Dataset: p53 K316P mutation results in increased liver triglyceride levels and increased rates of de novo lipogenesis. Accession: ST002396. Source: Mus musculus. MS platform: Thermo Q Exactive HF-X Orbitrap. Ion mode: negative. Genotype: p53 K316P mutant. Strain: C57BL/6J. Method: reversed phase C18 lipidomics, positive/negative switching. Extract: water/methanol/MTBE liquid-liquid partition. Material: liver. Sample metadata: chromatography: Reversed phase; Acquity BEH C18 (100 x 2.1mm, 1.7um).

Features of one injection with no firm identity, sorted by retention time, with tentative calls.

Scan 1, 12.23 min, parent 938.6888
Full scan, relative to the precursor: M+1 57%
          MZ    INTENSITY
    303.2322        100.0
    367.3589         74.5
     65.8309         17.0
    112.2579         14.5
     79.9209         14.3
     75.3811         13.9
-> Ion formula probably C53H97NO10P-. A better scan would help confirm this.

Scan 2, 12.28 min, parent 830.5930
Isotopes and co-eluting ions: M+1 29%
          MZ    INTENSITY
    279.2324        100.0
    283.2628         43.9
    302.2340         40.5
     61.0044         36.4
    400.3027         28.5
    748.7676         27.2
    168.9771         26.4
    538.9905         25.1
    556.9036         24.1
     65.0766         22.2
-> Ion formula probably C45H85NO10P-. A better scan would help confirm this.

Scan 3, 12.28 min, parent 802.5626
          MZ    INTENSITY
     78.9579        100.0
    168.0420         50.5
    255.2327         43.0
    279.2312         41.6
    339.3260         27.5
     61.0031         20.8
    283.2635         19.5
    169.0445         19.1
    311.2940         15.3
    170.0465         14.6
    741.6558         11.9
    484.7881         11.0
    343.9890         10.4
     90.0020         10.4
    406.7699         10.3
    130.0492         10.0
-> Ion formula probably C43H81NO10P-. The spectrum may be mixed.

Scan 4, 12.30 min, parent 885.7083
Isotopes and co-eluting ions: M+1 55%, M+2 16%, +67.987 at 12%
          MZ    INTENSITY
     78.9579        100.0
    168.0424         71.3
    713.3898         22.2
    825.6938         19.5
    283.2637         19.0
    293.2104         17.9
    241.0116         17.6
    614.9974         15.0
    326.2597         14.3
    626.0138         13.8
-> Ion formula probably C50H98N2O8P-. A better scan would help confirm this.

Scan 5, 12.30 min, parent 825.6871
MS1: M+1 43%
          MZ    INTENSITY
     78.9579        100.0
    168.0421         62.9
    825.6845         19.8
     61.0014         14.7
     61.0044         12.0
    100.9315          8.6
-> Ion formula probably C48H94N2O6P-. Another ion of the same compound would help confirm this.

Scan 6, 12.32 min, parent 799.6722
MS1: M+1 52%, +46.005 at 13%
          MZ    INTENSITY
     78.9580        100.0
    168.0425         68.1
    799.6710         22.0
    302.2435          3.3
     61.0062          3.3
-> Ion formula probably C46H92N2O6P-.

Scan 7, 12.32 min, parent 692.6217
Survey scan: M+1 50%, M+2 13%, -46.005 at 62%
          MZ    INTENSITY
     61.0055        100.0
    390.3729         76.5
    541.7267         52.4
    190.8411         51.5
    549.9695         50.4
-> Ion formula probably C43H82NO5-. A better scan would help confirm this. Some main peaks are unassigned, so the spectrum may be mixed.

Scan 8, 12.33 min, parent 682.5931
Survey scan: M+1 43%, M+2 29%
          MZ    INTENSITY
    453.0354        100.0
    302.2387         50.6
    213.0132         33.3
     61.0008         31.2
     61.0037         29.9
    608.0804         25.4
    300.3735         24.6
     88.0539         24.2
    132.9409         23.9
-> Composition C42H81ClNO3-; not identified further. Another ion of the same compound would help confirm this. Some main peaks are unassigned, so the spectrum may be mixed.

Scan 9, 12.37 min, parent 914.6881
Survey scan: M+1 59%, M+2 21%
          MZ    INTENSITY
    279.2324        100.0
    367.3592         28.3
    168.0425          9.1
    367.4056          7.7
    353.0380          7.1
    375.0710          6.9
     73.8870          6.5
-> Composition C51H97NO10P-; not identified further. A better scan would help confirm this.

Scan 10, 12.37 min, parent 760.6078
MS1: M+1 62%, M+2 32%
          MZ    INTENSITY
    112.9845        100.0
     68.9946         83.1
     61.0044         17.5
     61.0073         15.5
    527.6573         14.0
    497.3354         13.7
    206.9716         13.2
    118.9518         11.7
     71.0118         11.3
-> Ion formula probably C44H83NNaO7-. Another ion of the same compound would help confirm this.

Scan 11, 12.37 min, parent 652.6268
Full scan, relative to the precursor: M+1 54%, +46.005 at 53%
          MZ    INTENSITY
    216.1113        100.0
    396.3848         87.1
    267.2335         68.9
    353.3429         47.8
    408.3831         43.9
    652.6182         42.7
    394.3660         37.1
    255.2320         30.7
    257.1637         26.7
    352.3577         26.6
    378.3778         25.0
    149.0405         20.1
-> Ion formula probably C41H82NO4-. A better scan would help confirm this.

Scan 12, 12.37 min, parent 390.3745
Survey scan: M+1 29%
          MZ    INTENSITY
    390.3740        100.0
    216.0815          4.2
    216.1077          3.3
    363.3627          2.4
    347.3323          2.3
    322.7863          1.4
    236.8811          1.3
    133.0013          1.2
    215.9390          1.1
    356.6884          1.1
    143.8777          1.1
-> Ion formula probably C26H48NO-. A better scan would help confirm this.

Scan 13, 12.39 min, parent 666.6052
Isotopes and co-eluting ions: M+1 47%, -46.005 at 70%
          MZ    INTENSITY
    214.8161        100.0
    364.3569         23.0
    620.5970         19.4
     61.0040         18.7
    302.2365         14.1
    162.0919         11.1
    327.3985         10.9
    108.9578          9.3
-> Ion formula probably C41H80NO5-. Some main peaks are unassigned, so the spectrum may be mixed.

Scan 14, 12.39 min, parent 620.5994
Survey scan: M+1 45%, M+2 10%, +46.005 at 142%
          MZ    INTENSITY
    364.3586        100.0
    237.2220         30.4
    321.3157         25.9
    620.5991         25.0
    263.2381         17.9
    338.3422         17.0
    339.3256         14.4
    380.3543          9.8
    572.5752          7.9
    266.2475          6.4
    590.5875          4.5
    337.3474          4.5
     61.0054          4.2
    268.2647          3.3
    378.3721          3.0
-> Probably Cer 40:1;O2, C40H79NO3, as [M-H]-. Another ion of the same compound would help confirm this. Estimated probability 0.73.
Fragment ions: 263.2381: C18H31O- | 364.3586: C24H46NO- | 380.3543: C24H46NO2- | 620.5991: C40H78NO3- precursor

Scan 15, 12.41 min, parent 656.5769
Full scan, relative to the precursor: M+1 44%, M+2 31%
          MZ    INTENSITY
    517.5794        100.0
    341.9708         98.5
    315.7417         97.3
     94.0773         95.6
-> Reads as inorganic or metal-containing ion. Estimated probability 0.65.

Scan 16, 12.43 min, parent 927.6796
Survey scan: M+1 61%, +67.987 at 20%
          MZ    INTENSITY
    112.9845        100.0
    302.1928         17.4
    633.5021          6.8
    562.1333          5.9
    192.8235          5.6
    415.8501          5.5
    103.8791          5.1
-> Composition C49H97N2NaO10P-; not identified further. Another ion of the same compound would help confirm this.

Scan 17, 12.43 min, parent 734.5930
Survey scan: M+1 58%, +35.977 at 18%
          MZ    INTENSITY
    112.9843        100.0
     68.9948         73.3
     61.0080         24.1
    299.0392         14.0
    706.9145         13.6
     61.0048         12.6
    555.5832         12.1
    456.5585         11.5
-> Ion formula probably C42H81NNaO7-. Another ion of the same compound would help confirm this.

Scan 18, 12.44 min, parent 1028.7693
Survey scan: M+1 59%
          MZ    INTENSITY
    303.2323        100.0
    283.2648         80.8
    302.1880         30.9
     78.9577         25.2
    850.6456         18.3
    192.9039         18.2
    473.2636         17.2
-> Composition C61H107NO9P-; not identified further. A better scan would help confirm this.

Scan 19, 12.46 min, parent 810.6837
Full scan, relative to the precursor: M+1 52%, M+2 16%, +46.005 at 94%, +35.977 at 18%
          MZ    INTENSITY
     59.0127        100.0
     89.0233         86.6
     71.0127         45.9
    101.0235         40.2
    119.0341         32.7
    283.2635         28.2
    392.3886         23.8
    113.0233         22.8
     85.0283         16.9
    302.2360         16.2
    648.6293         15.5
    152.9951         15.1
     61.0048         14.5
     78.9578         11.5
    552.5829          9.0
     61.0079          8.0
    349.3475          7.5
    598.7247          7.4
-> Ion formula probably C48H92NO8-.

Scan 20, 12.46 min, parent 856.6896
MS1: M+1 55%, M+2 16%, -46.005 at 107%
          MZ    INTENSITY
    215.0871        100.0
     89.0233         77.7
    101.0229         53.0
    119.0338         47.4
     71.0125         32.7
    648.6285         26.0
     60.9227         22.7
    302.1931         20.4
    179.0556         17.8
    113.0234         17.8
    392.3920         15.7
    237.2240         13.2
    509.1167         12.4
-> Ion formula probably C49H94NO10-.

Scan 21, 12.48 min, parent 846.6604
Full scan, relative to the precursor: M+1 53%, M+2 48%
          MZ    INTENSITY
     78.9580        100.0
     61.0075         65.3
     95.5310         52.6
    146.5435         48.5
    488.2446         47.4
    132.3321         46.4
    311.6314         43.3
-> Ion formula probably C47H93NO9P-. Some main peaks are unassigned, so the spectrum may be mixed.

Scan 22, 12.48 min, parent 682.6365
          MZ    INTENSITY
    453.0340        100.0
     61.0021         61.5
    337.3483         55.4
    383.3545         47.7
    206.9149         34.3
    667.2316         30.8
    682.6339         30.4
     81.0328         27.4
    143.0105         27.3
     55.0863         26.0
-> Ion formula probably C42H84NO5-. Some main peaks are unassigned, so the spectrum may be mixed. The spectrum may be mixed.

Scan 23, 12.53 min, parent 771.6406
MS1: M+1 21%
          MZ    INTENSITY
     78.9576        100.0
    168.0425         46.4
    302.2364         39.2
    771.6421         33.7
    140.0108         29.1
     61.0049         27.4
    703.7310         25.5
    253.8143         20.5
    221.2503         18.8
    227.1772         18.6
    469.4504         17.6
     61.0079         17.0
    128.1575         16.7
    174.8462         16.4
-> Ion formula probably C44H88N2O6P-. A better scan would help confirm this.

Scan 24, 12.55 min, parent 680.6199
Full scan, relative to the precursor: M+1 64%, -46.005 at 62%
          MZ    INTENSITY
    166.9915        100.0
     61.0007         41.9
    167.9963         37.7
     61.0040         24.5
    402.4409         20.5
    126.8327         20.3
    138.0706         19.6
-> Ion formula probably C42H82NO5-. A better scan would help confirm this. Some main peaks are unassigned, so the spectrum may be mixed.

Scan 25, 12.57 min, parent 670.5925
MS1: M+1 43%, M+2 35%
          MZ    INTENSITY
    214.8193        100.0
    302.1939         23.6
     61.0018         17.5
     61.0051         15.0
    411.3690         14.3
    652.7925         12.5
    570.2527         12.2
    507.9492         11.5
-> Composition C41H81ClNO3-; not identified further. Another ion of the same compound would help confirm this. Some main peaks are unassigned, so the spectrum may be mixed.
